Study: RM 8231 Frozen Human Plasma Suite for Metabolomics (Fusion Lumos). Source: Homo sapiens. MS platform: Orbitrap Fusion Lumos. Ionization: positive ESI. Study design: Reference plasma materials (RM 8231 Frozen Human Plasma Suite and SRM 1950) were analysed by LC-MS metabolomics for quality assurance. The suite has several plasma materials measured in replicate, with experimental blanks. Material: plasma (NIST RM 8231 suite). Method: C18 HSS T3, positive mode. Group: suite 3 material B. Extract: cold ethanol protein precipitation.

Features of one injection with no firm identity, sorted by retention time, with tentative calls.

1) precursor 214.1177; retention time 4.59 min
mz = 56.964 | height = 48
mz = 60.044 | height = 51 | ion = C2H6NO+
mz = 70.065 | height = 36
mz = 83.060 | height = 69 | ion = C4H7N2+
mz = 84.959 | height = 74
mz = 86.096 | height = 70 | ion = C5H12N+
mz = 95.059 | height = 63 | ion = C5H7N2+
mz = 108.055 | height = 72 | ion = C5H6N3+
mz = 110.070 | height = 1000 | ion = C5H8N3+
mz = 111.074 | height = 47
mz = 122.070 | height = 152 | ion = C6H8N3+
mz = 134.071 | height = 40
mz = 138.065 | height = 52 | ion = C6H8N3O+
mz = 150.065 | height = 44 | ion = C7H8N3O+
mz = 150.127 | height = 66
mz = 152.081 | height = 161 | ion = C7H10N3O+
mz = 154.122 | height = 49
mz = 156.076 | height = 37
mz = 160.028 | height = 37
mz = 166.060 | height = 61 | ion = C7H8N3O2+
mz = 167.092 | height = 118
mz = 179.092 | height = 81
mz = 180.075 | height = 34
mz = 195.086 | height = 47
mz = 196.132 | height = 81
mz = 197.102 | height = 90
mz = 207.086 | height = 46
mz = 208.071 | height = 120
Call: Best ion formula, uncertain: C9H16N3O3+.
Structure candidates for C9H15N3O3 [M+H]+, most likely first: 2-methoxyethyl (2S)-2-amino-3-(1H-imidazol-5-yl)propanoate, COCCOC(=O)C(N)Cc1cnc[nH]1: 13%; CC(CO)NC(Cc1cnc[nH]1)C(=O)O: 7%; NC(Cc1cnc[nH]1)C(=O)OCCCO (in silico): 7%; something else: 73%

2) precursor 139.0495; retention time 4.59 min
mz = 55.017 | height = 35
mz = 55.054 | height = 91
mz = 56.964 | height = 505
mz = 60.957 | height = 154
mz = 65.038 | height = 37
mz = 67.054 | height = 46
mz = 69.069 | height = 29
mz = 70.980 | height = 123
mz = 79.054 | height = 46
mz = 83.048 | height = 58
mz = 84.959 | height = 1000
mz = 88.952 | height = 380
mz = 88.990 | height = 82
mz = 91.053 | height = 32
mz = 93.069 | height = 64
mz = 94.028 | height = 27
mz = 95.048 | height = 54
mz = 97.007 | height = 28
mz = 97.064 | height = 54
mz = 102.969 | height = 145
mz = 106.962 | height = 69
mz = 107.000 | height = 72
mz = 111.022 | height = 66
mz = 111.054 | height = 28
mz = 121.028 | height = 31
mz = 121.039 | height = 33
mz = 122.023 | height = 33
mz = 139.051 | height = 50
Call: Best ion formula, uncertain: C6H7N2O2+. Much of the strong signal is not assigned to this ion.

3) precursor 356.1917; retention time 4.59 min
mz = 72.080 | height = 56 | ion = C4H10N+
mz = 73.046 | height = 457
mz = 74.046 | height = 73
mz = 91.057 | height = 711
mz = 92.056 | height = 78
mz = 110.070 | height = 894 | ion = C5H8N3+
mz = 122.070 | height = 118 | ion = C6H8N3+
mz = 138.065 | height = 71 | ion = C6H8N3O+
mz = 150.065 | height = 63 | ion = C7H8N3O+
mz = 152.081 | height = 219 | ion = C7H10N3O+
mz = 156.076 | height = 65 | ion = C6H10N3O2+
mz = 166.060 | height = 161 | ion = C7H8N3O2+
mz = 167.092 | height = 230 | ion = C7H11N4O+
mz = 179.092 | height = 165 | ion = C8H11N4O+
mz = 195.087 | height = 155 | ion = C8H11N4O2+
mz = 197.102 | height = 319 | ion = C8H13N4O2+
mz = 207.087 | height = 96 | ion = C9H11N4O2+
mz = 208.071 | height = 328 | ion = C9H10N3O3+
mz = 223.155 | height = 54 | ion = C11H19N4O+
mz = 225.097 | height = 1000 | ion = C9H13N4O3+
mz = 243.108 | height = 54
mz = 251.148 | height = 93 | ion = C12H19N4O2+
mz = 269.160 | height = 193
mz = 269.978 | height = 72
mz = 285.009 | height = 168
mz = 286.009 | height = 339
mz = 287.007 | height = 84
mz = 356.193 | height = 93 | ion = C15H26N5O5+ (precursor)
Call: Tentatively CC(C)CC(NC(=O)C(Cc1cnc[nH]1)NC(=O)C(N)CO)C(=O)O or a related isomer (C15H25N5O5, [M+H]+).
Structure candidates for C15H25N5O5 [M+H]+, most likely first: CC(C)CC(NC(=O)C(Cc1cnc[nH]1)NC(=O)C(N)CO)C(=O)O: 8%; CCC(C)C(NC(=O)C(Cc1cnc[nH]1)NC(=O)C(N)CO)C(=O)O: 6%; something else: 86%

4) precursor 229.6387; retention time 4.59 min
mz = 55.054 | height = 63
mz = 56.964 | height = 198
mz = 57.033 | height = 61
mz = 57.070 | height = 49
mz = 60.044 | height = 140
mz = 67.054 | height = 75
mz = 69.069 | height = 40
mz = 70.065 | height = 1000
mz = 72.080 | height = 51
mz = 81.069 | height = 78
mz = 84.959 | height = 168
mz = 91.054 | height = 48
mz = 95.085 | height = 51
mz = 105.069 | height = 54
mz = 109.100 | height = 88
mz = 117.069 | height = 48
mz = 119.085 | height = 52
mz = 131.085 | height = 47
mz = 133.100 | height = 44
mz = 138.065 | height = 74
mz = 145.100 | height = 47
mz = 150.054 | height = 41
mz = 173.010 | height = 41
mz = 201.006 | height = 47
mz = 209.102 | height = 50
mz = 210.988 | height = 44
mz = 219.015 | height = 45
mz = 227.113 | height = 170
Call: No confident formula. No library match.

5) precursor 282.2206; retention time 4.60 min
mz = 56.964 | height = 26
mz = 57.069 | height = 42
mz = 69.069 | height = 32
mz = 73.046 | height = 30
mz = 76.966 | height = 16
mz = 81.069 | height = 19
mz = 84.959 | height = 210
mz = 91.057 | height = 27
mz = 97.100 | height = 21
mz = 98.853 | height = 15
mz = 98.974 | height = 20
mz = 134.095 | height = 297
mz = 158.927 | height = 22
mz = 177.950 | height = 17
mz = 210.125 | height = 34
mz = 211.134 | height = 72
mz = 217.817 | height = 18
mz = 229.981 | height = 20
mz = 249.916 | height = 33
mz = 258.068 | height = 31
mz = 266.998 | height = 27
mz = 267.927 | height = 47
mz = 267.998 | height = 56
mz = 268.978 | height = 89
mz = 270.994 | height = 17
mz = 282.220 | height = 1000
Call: Composition C20H28N+; not identified further.

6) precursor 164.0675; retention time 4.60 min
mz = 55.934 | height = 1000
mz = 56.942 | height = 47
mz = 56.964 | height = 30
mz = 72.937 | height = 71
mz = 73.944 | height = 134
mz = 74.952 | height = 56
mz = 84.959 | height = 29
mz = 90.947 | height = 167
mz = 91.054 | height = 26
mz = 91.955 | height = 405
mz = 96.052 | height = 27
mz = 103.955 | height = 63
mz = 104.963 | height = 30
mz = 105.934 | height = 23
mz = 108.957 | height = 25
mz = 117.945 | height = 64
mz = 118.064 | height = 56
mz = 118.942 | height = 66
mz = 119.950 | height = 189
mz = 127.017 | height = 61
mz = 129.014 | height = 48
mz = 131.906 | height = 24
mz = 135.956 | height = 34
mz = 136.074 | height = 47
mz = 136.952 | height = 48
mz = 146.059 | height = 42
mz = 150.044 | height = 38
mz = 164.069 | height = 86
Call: Composition C7H11NNaO2+; not identified further. Another ion of the same compound would help confirm this. Much of the strong signal is not assigned to this ion.

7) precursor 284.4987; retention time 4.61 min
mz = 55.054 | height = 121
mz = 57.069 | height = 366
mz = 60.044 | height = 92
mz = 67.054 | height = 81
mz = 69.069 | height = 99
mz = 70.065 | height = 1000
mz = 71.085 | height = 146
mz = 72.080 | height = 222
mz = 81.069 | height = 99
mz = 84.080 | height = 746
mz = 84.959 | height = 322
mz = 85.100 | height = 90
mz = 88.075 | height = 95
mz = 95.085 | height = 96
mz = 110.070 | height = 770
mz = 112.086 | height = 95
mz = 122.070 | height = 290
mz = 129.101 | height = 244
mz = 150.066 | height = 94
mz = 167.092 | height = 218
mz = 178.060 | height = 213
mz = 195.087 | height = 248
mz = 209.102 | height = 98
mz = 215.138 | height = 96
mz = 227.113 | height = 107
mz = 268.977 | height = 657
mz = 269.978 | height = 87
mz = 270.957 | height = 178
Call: Low-mass fragments fit 84.080 C5H10N+, 81.069 C6H9+, 72.080 C4H10N+, 71.085 C5H11+, 70.065 C4H8N+, 69.069 C5H9+, 67.054 C5H7+, 60.044 C2H6NO+, 57.069 C4H9+, 55.054 C4H7+. No confident formula. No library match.

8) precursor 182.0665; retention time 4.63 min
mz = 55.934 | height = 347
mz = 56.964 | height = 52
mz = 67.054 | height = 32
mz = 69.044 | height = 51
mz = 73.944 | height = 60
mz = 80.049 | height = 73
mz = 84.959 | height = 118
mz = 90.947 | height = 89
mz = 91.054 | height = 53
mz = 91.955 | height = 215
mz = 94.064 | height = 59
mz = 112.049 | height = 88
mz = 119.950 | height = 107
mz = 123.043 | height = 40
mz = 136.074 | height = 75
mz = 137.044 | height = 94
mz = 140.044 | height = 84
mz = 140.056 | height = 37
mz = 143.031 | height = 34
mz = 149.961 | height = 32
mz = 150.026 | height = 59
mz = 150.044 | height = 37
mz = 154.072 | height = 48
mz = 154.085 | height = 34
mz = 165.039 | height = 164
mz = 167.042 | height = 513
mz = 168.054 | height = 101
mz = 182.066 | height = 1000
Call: C6H8N5O2+; most likely C6H7N5O2 as [M+H]+. No structure assigned.

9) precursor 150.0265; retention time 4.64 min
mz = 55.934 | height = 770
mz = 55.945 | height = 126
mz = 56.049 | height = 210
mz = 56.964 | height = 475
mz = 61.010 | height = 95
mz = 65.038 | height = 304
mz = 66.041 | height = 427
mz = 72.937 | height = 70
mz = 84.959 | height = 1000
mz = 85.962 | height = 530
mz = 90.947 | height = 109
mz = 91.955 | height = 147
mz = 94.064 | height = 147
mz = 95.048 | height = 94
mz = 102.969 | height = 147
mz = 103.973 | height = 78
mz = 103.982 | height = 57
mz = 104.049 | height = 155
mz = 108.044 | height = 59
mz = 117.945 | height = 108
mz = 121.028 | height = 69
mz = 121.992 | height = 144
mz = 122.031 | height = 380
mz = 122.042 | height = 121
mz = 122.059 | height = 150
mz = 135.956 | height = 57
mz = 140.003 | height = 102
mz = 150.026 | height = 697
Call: Mass differences fit CO to 122.031. Low-mass fragments fit 95.048 C6H7O+. No confident formula. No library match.

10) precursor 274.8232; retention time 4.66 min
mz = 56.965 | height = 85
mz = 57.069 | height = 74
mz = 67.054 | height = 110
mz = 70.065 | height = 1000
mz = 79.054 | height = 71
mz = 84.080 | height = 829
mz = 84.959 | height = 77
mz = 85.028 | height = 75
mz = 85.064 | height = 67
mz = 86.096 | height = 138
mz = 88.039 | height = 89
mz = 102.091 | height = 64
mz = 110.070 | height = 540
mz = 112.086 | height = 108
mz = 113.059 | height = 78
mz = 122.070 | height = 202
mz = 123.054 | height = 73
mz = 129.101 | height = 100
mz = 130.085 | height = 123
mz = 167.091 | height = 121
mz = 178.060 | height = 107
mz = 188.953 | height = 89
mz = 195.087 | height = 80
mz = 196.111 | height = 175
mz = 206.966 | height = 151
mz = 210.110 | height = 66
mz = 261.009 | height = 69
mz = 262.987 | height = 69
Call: Low-mass fragments fit 70.065 C4H8N+, 67.054 C5H7+, 57.069 C4H9+. No confident formula. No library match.

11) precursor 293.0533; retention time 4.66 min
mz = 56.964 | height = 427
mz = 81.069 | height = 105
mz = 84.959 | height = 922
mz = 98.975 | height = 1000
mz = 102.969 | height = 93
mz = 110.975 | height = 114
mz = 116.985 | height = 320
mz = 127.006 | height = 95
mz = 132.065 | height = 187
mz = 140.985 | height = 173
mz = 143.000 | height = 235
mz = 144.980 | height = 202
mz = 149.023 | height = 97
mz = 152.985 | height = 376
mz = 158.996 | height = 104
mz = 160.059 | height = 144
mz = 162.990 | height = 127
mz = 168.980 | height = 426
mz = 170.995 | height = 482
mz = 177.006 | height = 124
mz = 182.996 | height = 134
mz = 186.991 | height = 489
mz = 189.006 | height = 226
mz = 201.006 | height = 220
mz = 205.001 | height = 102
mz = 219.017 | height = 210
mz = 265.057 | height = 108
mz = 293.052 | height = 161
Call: Likely calcium adduct ion: CaC9H17O8+.

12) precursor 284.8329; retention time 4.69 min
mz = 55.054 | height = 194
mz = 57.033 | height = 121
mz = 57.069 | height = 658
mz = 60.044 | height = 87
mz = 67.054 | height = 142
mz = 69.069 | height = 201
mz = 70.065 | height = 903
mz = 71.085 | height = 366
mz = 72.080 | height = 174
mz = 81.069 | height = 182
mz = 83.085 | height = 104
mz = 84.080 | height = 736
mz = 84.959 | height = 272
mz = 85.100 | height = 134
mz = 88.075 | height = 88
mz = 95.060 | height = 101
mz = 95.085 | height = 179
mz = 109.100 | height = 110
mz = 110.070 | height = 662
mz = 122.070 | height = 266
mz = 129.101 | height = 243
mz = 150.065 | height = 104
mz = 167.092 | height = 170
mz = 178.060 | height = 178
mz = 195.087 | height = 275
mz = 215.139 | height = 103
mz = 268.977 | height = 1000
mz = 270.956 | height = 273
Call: Low-mass fragments fit 84.080 C5H10N+, 83.085 C6H11+, 81.069 C6H9+, 72.080 C4H10N+, 71.085 C5H11+, 70.065 C4H8N+, 69.069 C5H9+, 67.054 C5H7+, 60.044 C2H6NO+, 57.069 C4H9+, 57.033 C3H5O+, 55.054 C4H7+. No confident formula. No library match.

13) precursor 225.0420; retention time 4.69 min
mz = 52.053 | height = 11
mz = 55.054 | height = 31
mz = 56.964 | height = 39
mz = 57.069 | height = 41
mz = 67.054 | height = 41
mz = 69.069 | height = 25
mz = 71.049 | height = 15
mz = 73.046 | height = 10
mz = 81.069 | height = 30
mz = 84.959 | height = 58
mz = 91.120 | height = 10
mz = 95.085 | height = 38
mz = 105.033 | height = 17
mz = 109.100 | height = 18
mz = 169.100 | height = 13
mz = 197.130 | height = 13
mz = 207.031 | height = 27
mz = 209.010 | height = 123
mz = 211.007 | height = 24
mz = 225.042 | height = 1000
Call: Mass differences fit H2O to 207.031. Low-mass fragments fit 81.069 C6H9+, 71.049 C4H7O+, 69.069 C5H9+, 67.054 C5H7+, 57.069 C4H9+, 55.054 C4H7+. No confident formula. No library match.

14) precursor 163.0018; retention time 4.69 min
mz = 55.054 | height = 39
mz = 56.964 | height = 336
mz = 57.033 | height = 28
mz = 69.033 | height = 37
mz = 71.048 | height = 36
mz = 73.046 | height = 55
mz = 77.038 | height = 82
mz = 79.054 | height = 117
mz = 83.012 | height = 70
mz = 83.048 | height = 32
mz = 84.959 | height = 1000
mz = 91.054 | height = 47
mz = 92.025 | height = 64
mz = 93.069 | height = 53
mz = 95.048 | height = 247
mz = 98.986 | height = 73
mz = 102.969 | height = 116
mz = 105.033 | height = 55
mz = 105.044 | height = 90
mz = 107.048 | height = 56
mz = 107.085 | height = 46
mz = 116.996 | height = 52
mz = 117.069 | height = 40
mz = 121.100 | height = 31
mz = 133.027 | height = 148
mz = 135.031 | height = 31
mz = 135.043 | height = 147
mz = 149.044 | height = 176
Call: Likely calcium adduct ion: CaC2H7N2O4+.

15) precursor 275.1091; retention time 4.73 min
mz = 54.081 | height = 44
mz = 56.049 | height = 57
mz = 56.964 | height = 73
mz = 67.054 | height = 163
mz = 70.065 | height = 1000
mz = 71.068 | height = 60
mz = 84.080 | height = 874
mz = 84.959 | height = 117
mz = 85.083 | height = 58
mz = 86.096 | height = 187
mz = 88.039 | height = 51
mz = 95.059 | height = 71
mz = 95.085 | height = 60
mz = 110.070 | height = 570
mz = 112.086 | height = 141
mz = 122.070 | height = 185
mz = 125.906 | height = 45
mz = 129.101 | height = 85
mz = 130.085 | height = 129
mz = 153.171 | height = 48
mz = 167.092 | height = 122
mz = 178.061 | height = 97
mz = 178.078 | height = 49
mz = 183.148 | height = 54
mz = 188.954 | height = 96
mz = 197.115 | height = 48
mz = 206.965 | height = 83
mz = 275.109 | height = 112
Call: Low-mass fragments fit 167.092 C7H11N4O+, 130.085 C6H12NO2+, 129.101 C6H13N2O+, 122.070 C6H8N3+, 112.086 C5H10N3+, 110.070 C5H8N3+, 95.085 C7H11+, 95.059 C5H7N2+, 88.039 C3H6NO2+, 86.096 C5H12N+, 84.080 C5H10N+, 70.065 C4H8N+, 67.054 C5H7+, 56.049 C3H6N+. Tentative formulas, best first: C8H15N6O5+ 0.15. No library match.

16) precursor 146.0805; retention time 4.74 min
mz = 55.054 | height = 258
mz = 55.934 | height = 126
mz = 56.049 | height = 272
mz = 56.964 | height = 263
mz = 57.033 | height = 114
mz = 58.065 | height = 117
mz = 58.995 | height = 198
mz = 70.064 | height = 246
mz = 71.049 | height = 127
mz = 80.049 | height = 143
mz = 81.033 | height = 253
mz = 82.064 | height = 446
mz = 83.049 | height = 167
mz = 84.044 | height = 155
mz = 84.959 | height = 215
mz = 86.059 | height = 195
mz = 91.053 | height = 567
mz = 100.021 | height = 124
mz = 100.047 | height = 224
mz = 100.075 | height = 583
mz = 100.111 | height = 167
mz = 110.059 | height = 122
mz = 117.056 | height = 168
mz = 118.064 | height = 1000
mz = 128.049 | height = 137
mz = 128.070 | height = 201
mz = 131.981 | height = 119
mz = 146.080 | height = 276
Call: Best ion formula, uncertain: C6H12NO3+.

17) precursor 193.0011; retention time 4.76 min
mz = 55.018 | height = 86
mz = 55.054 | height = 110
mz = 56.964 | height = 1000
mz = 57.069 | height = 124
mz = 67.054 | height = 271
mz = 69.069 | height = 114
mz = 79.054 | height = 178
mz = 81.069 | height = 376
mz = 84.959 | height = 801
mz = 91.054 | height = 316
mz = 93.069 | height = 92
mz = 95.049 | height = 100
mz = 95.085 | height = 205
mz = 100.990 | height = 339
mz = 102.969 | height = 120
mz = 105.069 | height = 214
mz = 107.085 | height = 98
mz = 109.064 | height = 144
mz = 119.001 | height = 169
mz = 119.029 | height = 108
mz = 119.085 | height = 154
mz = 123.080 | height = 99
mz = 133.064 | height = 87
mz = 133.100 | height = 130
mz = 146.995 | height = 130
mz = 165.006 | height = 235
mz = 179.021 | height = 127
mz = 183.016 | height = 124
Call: Likely calcium adduct ion: CaC4H9O6+.

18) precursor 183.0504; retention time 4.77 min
mz = 55.029 | height = 98 | ion = C2H3N2+
mz = 56.964 | height = 164
mz = 67.054 | height = 59
mz = 70.039 | height = 212
mz = 70.065 | height = 55
mz = 81.069 | height = 57
mz = 84.959 | height = 127
mz = 95.085 | height = 47
mz = 96.018 | height = 58 | ion = C3H2N3O+
mz = 96.044 | height = 60 | ion = C5H6NO+
mz = 98.034 | height = 143 | ion = C3H4N3O+
mz = 100.075 | height = 41
mz = 104.907 | height = 44
mz = 105.033 | height = 49
mz = 123.079 | height = 74
mz = 124.075 | height = 178
mz = 126.029 | height = 515 | ion = C4H4N3O2+
mz = 128.045 | height = 40 | ion = C4H6N3O2+
mz = 132.902 | height = 156
mz = 151.023 | height = 39 | ion = C5H3N4O2+
mz = 152.008 | height = 98
mz = 154.906 | height = 158
mz = 155.055 | height = 812 | ion = C5H7N4O2+
mz = 155.084 | height = 44
mz = 168.093 | height = 39
mz = 168.924 | height = 42
mz = 169.034 | height = 119 | ion = C5H5N4O3+
mz = 183.050 | height = 1000 | ion = C6H7N4O3+ (precursor)
Call: Tentatively 1-methyluric acid, Cn1c(=O)[nH]c2[nH]c(=O)[nH]c2c1=O (C6H6N4O3, [M+H]+).
Structure candidates for C6H6N4O3 [M+H]+, most likely first: 1-methyluric acid, Cn1c(=O)[nH]c2[nH]c(=O)[nH]c2c1=O: 52%; something else: 48%

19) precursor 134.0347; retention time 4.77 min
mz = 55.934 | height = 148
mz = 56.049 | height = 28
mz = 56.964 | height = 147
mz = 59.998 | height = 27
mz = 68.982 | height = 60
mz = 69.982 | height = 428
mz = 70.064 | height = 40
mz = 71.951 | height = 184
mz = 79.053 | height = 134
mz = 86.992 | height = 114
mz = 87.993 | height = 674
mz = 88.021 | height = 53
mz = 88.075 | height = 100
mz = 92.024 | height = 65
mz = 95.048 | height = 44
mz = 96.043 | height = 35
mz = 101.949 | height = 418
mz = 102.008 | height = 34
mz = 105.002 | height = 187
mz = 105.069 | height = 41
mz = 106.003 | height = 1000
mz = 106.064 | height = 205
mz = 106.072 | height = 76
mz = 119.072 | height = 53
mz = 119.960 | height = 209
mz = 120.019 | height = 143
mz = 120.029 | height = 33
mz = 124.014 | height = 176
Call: Mass differences fit C2H4 to 106.003, C2H6O to 87.993. Low-mass fragments fit 92.024 C4H2N3+, 79.053 C6H7+. No confident formula. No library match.
